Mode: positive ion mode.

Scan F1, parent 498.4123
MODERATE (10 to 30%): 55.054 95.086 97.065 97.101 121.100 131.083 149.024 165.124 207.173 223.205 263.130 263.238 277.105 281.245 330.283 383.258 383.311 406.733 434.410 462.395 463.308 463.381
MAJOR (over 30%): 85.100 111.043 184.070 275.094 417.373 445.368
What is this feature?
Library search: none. Formula: undetermined. Small ions: 97.101 C7H13+, 97.065 C6H9O+, 95.086 C7H11+, 55.054 C4H7+.

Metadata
Species: Homo sapiens
Instrument: 6545 Q-TOF LC/MS
Study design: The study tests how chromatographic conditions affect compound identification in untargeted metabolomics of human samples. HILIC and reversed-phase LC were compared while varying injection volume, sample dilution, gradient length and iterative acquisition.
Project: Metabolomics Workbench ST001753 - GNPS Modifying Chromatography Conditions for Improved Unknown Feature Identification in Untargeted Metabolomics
Keywords: GNPS
